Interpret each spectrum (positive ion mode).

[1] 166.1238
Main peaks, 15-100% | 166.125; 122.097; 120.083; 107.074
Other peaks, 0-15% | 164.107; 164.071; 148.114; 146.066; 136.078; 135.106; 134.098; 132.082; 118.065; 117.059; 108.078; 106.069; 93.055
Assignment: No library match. Tentative formulas, best first: C10H16NO+ (50% of fragment height). The first would be C10H15NO as [M+H]+. Assuming C10H16NO+: main product ions: 132.082 C9H10N+, 122.097 C8H12N+. Neutral losses: CH4O to 134.098, C2H6O to 120.083. Retention time: 0.5 min.

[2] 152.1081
Main peaks, 15-100% | 122.060 [C7H8NO+ (loss of C2H6)]; 120.082 [C8H10N+ (loss of CH4O)]
Other peaks, 0-15% | 152.108 [precursor]; 121.086; 118.067 [C8H8N+ (loss of CH6O)]; 110.061 [C6H8NO+ (loss of C3H6)]; 94.066 [C6H8N+ (loss of C3H6O)]
Assignment: Tentative composition C9H14NO+. This scan alone may not settle the call. Retention time: 0.6 min.

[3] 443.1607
Main peaks, 15-100% | 443.161 [precursor]; 282.112; 281.108; 123.079 [C6H9N3+•]; 122.072 [C6H8N3+]
Other peaks, 0-15% | 283.110; 172.044 [C7H10NO2S+]; 124.082
Assignment: Tentative composition C18H27N4O7S+. Retention time: 0.6 min.
Candidates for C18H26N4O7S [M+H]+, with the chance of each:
  Cc1ncc(Cn2c(C)c(CCOC3OC(CO)C(O)C(O)C3O)sc2=O)c(N)n1 (in silico) (0.17)
  not listed (0.83)

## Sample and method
Source given for the study: food metagenome
Instrument: maXis
Study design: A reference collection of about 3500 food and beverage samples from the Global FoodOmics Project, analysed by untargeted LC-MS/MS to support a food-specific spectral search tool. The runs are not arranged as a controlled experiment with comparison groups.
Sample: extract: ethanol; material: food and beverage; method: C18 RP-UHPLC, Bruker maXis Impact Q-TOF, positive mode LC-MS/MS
Project: Global Foodomics dataset 3500
